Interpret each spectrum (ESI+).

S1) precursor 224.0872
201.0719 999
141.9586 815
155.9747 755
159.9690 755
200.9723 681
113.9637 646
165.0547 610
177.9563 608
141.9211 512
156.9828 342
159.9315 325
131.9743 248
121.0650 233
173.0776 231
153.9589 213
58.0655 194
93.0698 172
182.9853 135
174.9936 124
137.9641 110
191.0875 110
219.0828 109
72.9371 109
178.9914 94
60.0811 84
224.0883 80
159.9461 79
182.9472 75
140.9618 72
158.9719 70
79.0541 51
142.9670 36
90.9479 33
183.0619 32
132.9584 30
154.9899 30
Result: By mass alone: 121.0650 C8H9O+, 79.0541 C6H7+, 58.0655 C3H8N+. No confident formula. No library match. tR 6.4 min.

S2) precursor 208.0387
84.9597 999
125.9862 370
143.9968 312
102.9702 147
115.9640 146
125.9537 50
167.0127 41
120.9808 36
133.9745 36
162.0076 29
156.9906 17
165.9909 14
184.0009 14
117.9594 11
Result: Likely calcium adduct ion: CaC7H10N3O2+. tR 6.5 min.

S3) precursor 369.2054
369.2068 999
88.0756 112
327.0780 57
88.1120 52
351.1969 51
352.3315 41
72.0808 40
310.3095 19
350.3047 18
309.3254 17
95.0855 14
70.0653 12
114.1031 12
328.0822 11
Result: Losses from the precursor: H2O to 351.1969. By mass alone: 95.0855 C7H11+, 88.1120 C5H14N+, 88.0756 C4H10NO+, 72.0808 C4H10N+, 70.0653 C4H8N+. No confident formula. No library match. tR 6.5 min.

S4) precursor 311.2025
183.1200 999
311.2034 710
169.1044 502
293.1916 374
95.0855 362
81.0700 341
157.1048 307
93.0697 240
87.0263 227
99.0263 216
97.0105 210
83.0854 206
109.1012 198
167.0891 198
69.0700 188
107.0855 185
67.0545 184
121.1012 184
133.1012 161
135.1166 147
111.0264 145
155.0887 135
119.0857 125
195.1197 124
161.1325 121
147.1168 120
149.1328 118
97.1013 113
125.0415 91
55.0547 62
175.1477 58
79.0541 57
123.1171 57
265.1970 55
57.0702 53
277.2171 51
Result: Tentative composition C18H31O2S+. Another ion of the same compound would help confirm this. tR 6.5 min.
Fragment ions: 55.0547 C4H7+; 57.0702 C4H9+; 67.0545 C5H7+; 69.0700 C5H9+; 79.0541 C6H7+; 81.0700 C6H9+; 83.0854 C6H11+; 87.0263 C4H7S+; 93.0697 C7H9+; 95.0855 C7H11+; 97.0105 C5H5S+; 97.1013 C7H13+; 99.0263 C5H7S+; 107.0855 C8H11+; 109.1012 C8H13+; 111.0264 C6H7S+; 119.0857 C9H11+; 121.1012 C9H13+; 123.1171 C9H15+; 125.0415 C7H9S+; 133.1012 C10H13+; 135.1166 C10H15+; 147.1168 C11H15+; 149.1328 C11H17+; 155.0887 C9H15S+; 157.1048 C9H17S+; 161.1325 C12H17+; 167.0891 C10H15S+; 169.1044 C10H17S+; 175.1477 C13H19+; 183.1200 C11H19S+; 195.1197 C12H19S+; 277.2171 C18H29O2+ loss of H2S; 311.2034 C18H31O2S+ (precursor)

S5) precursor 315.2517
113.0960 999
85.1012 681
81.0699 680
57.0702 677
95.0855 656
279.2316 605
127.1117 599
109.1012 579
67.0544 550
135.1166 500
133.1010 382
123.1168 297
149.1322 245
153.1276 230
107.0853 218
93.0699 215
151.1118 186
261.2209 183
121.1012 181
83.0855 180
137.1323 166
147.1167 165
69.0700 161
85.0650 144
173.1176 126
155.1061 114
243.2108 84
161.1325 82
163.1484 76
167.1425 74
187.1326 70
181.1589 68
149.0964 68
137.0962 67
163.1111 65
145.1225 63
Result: Tentatively the lipid FA 18:1;O2 (C18H34O4, [M+H]+). tR 6.6 min.
Fragment ions: 57.0702 C4H9+; 67.0544 C5H7+; 69.0700 C5H9+; 81.0699 C6H9+; 83.0855 C6H11+; 85.0650 C5H9O+; 85.1012 C6H13+; 93.0699 C7H9+; 95.0855 C7H11+; 107.0853 C8H11+; 109.1012 C8H13+; 113.0960 C7H13O+; 121.1012 C9H13+; 123.1168 C9H15+; 127.1117 C8H15O+; 133.1010 C10H13+; 135.1166 C10H15+; 137.0962 C9H13O+; 137.1323 C10H17+; 145.1225 C8H17O2+; 147.1167 C11H15+; 149.0964 C10H13O+; 149.1322 C11H17+; 151.1118 C10H15O+; 153.1276 C10H17O+; 155.1061 C9H15O2+; 161.1325 C12H17+; 163.1111 C11H15O+; 163.1484 C12H19+; 167.1425 C11H19O+; 173.1176 C9H17O3+; 181.1589 C12H21O+; 187.1326 C10H19O3+; 243.2108 C18H27+ loss of H8O4; 261.2209 C18H29O+ loss of 3 H2O; 279.2316 C18H31O2+ loss of 2 H2O

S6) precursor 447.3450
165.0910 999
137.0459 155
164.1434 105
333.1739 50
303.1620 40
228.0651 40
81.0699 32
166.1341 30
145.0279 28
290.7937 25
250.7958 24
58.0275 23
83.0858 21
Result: Tentative composition C28H47O4+. tR 6.6 min.
Fragment ions: 165.0910 C10H13O2+

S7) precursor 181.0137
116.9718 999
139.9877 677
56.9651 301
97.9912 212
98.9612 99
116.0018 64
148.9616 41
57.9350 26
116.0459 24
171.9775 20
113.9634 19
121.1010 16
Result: Reads as inorganic or metal-containing ion. tR 6.6 min.

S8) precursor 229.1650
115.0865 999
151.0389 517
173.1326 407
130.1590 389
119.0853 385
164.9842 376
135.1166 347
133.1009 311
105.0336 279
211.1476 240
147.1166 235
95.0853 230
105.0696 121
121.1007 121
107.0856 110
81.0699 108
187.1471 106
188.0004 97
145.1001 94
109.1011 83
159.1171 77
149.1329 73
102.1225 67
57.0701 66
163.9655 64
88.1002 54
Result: Tentative composition C10H21N4O2+. This scan alone may not settle the call. tR 6.7 min.
Fragment ions: 57.0701 C4H9+; 81.0699 C6H9+; 95.0853 C7H11+; 105.0336 C7H5O+; 105.0696 C8H9+; 107.0856 C8H11+; 109.1011 C8H13+; 115.0865 C5H11N2O+; 130.1590 C8H20N+ loss of C2HN3O2

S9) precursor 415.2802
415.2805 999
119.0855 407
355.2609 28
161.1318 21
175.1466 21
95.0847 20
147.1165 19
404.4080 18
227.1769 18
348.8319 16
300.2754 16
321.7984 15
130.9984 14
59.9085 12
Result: Tentatively ChenoDeoxyCholic acid, CC(CCC(=O)O)C1CCC2C3C(O)CC4CC(O)CCC4(C)C3CCC12C or a related isomer (C24H40O4, [M+Na]+). tR 6.7 min.
Fragment ions: 95.0847 C7H11+; 119.0855 C9H11+; 147.1165 C11H15+; 161.1318 C12H17+; 355.2609 C22H36NaO2+ loss of C2H4O2; 415.2805 C24H40NaO4+ (precursor)
Chance of each structure for C24H40O4 [M+Na]+: ChenoDeoxyCholic acid, CC(CCC(=O)O)C1CCC2C3C(O)CC4CC(O)CCC4(C)C3CCC12C, p=34%; none of these, p=66%

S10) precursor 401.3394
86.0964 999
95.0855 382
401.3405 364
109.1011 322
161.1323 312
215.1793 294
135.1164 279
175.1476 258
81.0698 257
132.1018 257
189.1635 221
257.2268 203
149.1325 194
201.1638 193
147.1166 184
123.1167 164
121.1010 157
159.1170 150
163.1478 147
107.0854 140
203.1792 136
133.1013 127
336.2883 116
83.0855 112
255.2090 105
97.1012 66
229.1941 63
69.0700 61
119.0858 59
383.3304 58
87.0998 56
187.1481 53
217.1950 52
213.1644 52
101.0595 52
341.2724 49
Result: By mass alone: 163.1478 C12H19+, 161.1323 C12H17+, 159.1170 C12H15+, 149.1325 C11H17+, 147.1166 C11H15+, 135.1164 C10H15+, 133.1013 C10H13+, 132.1018 C6H14NO2+, 123.1167 C9H15+, 121.1010 C9H13+, 119.0858 C9H11+, 109.1011 C8H13+, 107.0854 C8H11+, 101.0595 C5H9O2+, 97.1012 C7H13+, 95.0855 C7H11+, 86.0964 C5H12N+, 83.0855 C6H11+, 81.0698 C6H9+, 69.0700 C5H9+. No confident formula. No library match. tR 6.7 min.

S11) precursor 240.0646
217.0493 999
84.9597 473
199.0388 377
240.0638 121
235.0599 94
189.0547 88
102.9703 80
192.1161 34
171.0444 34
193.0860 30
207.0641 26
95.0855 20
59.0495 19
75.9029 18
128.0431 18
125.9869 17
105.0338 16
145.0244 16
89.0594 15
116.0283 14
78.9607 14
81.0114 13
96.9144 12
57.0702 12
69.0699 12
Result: Likely calcium adduct ion: CaC8H14N3O3+. tR 6.7 min.

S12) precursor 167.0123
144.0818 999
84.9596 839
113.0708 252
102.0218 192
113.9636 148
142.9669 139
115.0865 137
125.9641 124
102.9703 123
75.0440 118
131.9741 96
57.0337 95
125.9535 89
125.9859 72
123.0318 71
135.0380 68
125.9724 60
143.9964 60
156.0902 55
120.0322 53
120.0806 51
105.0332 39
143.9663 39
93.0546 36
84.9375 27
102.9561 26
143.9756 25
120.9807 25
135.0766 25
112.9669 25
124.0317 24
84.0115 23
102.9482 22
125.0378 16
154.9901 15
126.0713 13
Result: Likely calcium adduct ion: CaC5H7N2O2+. tR 6.7 min.

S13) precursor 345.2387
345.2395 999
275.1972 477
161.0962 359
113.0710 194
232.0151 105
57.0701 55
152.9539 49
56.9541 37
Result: Likely formula C20H34O3 ([M+Na]+, ion C20H34NaO3+). Class: Prenol lipids. Another ion of the same compound would help confirm this. tR 6.7 min.
Fragment ions: 57.0701 C4H9+; 161.0962 C11H13O+; 275.1972 C16H28NaO2+ loss of C4H6O; 345.2395 C20H34NaO3+ (precursor)

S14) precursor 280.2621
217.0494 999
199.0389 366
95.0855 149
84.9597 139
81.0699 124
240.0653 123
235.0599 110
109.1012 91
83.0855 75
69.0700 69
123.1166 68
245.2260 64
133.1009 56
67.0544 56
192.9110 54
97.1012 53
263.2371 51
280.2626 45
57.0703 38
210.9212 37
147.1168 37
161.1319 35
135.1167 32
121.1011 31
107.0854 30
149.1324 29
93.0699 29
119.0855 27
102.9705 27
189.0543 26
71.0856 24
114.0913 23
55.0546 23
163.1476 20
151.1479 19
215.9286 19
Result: Composition C18H34NO+; not identified further. Another ion of the same compound would help confirm this. Much of the strong signal is not assigned to this ion. tR 6.8 min.

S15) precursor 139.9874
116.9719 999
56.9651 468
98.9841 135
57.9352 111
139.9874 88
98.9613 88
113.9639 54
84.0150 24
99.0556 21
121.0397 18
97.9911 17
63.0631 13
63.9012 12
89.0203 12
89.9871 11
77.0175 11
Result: Reads as inorganic or metal-containing ion. tR 6.8 min.

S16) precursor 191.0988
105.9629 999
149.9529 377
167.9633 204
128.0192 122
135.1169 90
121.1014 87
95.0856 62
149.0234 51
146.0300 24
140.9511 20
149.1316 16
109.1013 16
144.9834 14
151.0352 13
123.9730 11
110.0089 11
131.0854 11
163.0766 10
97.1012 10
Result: No confident formula. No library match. tR 6.8 min.

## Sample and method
Sample origin: Ursus arctos
Instrument: Q Exactive
Sample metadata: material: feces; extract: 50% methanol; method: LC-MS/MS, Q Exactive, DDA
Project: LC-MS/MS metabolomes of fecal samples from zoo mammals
Tags: Feces
Accession: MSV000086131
